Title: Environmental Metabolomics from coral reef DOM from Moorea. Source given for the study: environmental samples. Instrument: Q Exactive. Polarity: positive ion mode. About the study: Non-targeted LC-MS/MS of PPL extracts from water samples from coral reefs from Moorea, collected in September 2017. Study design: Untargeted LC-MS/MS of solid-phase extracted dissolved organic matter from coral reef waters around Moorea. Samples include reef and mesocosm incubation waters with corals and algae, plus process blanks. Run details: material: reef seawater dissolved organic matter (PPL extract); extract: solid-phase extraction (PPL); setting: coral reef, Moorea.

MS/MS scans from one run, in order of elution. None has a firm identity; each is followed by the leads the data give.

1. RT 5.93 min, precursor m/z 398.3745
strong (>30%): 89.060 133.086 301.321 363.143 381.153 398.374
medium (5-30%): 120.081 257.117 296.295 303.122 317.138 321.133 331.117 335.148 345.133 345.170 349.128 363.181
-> Fragments with one fitting formula: 133.086 C6H13O3+, 120.081 C8H10N+, 89.060 C4H9O2+. Possible markers: 133.086 (polyethylene glycol unit), 120.081 (phenylalanine immonium), 89.060 (polyethylene glycol unit).

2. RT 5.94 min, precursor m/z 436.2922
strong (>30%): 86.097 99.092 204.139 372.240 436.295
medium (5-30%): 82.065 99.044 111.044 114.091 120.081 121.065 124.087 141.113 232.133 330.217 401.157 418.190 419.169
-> Formula candidates: C22H38N5O4+ 0.22. Fragments with one fitting formula: 141.113 C6H13N4+, 124.087 C6H10N3+, 121.065 C8H9O+, 120.081 C8H10N+, 114.091 C6H12NO+, 111.044 C6H7O2+, 99.092 C5H11N2+, 99.044 C5H7O2+, 86.097 C5H12N+, 82.065 C5H8N+. Possible markers: 86.097 (leucine or isoleucine immonium).

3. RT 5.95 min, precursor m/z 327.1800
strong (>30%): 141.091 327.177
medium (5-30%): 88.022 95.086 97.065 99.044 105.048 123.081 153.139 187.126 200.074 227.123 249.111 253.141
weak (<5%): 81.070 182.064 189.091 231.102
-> Fragments with one fitting formula: 153.139 C9H17N2+, 141.091 C8H13O2+, 123.081 C8H11O+, 99.044 C5H7O2+, 97.065 C6H9O+, 95.086 C7H11+, 81.070 C6H9+.

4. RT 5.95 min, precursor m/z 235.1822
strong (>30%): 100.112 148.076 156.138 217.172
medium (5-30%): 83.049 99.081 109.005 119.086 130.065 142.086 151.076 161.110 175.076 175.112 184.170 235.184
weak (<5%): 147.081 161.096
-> Best ion formula, uncertain: C12H28O2P+. This scan alone may not settle the call. Some main peaks are unassigned, so the spectrum may be mixed.

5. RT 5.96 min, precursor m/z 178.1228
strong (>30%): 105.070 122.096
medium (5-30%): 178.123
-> Ion C11H16NO+, likely [M+H]+ of C11H15NO; structure open. (p = 0.84).
Peak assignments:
  105.070 C8H9+ (C3H7NO lost)
  122.096 C8H12N+ (C3H4O lost)
  178.123 precursor
Possible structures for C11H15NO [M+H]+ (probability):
  N-Phenethylpropionamide, CCC(=O)NCCc1ccccc1 0.31
  something else 0.69

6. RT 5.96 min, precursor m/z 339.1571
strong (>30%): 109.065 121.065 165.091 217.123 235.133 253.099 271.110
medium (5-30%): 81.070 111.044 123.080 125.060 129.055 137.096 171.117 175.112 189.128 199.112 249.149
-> Best ion formula, uncertain: C19H24NaO4+. Another ion of the same compound would help confirm this. (p = 0.81).
Peak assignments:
  81.070 C6H9+
  109.065 C7H9O+
  111.044 C6H7O2+
  121.065 C8H9O+
  123.080 C8H11O+
  125.060 C7H9O2+
  129.055 C6H9O3+
  137.096 C9H13O+
  165.091 C10H13O2+
  171.117 C13H15+
  175.112 C12H15O+
  189.128 C13H17O+
  199.112 C14H15O+
  217.123 C14H17O2+
  235.133 C14H19O3+
  249.149 C15H21O3+ (C4H3NaO lost)

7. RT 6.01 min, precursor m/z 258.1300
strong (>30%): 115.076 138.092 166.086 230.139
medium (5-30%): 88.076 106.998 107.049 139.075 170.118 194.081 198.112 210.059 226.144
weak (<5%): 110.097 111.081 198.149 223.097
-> Fragments with one fitting formula: 115.076 C6H11O2+, 88.076 C4H10NO+.

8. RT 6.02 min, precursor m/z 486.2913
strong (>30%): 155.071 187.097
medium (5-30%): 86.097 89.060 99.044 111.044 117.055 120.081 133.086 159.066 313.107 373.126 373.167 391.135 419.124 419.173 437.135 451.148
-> Best ion formula, uncertain: C21H44NO11+. This scan alone may not settle the call. (p = 0.80).
Peak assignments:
  89.060 C4H9O2+
  99.044 C5H7O2+
  111.044 C6H7O2+
  117.055 C5H9O3+
  133.086 C6H13O3+
  155.071 C8H11O3+
  159.066 C7H11O4+
  187.097 C9H15O4+

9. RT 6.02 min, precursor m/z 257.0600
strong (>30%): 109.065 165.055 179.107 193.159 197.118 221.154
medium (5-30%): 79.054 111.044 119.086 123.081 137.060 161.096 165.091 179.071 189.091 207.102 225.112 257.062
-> Fragments with one fitting formula: 165.091 C10H13O2+, 123.081 C8H11O+, 119.086 C9H11+, 111.044 C6H7O2+, 109.065 C7H9O+, 79.054 C6H7+.

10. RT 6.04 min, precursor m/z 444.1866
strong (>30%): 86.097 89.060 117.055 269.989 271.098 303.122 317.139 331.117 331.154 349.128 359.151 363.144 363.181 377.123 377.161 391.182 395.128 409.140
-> Best ion formula, uncertain: C20H30NO10+. (p = 0.81).
Peak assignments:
  89.060 C4H9O2+
  117.055 C5H9O3+
  303.122 C17H19O5+
  317.139 C18H21O5+
  331.117 C18H19O6+
  331.154 C19H23O5+
  349.128 C18H21O7+ (C2H9NO3 lost)
  363.144 C19H23O7+ (CH7NO3 lost)
  377.123 C19H21O8+ (CH9NO2 lost)

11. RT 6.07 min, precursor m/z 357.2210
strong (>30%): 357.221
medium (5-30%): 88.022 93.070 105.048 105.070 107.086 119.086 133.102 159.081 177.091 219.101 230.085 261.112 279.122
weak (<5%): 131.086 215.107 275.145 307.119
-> Ion C18H33N2O3S+, likely [M+H]+ of C18H32N2O3S; structure open. This scan alone may not settle the call. (p = 0.72).
Peak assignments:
  88.022 C3H6NS+
  93.070 C7H9+
  105.048 C3H9N2S+
  105.070 C8H9+
  107.086 C8H11+
  119.086 C9H11+
  131.086 C10H11+
  133.102 C10H13+
  159.081 C11H11O+
  177.091 C11H13O2+
  230.085 C10H16NO3S+
  357.221 precursor

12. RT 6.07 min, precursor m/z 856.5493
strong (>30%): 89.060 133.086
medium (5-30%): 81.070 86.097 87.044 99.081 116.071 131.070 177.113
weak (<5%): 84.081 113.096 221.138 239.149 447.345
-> Best ion formula, uncertain: C38H82NO19+. Class: Organooxygen compounds. (p = 0.66).
Peak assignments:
  81.070 C6H9+
  87.044 C4H7O2+
  89.060 C4H9O2+
  99.081 C6H11O+
  113.096 C7H13O+
  131.070 C6H11O3+
  133.086 C6H13O3+
  177.113 C8H17O4+
  221.138 C10H21O5+
  239.149 C10H23O6+
  447.345 C28H47O4+
Possible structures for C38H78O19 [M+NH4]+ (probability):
  CCC(CO)(COCCOCCOCCOCCOCCOCCOCCOCCO)COCCOCCOCCOCCOCCOCCOCCOCCO (in silico) 0.08
  OCCOCCOCCOCCOCCOCCOCCOCCOCCCCOCCOCCOCCOCCOCCOCCOCCOCCOCCO 0.04
  something else 0.88

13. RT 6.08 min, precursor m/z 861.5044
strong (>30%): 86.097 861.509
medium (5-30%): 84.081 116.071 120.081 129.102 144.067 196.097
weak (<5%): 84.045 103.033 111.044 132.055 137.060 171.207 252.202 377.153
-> Fragments with one fitting formula: 129.102 C6H13N2O+, 120.081 C8H10N+, 116.071 C5H10NO2+, 111.044 C6H7O2+, 86.097 C5H12N+, 84.081 C5H10N+, 84.045 C4H6NO+. Possible markers: 120.081 (phenylalanine immonium), 86.097 (leucine or isoleucine immonium), 84.081 (lysine or pipecolate immonium).

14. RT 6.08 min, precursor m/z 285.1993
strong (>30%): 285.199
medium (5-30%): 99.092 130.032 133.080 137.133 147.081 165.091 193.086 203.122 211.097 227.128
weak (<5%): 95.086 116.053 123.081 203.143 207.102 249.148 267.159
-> Fragments with one fitting formula: 137.133 C10H17+, 123.081 C8H11O+, 99.092 C5H11N2+, 95.086 C7H11+.

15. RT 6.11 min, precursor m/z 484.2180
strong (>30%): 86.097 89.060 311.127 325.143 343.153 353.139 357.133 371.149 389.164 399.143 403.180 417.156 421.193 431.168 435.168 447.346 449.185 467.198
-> Composition C23H34NO10+; not identified further. (p = 1.00).
Peak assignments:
  89.060 C4H9O2+
  325.143 C20H21O4+
  343.153 C20H23O5+
  353.139 C21H21O5+
  357.133 C20H21O6+
  371.149 C21H23O6+
  399.143 C22H23O7+ (CH11NO3 lost)
  417.156 C22H25O8+ (CH9NO2 lost)
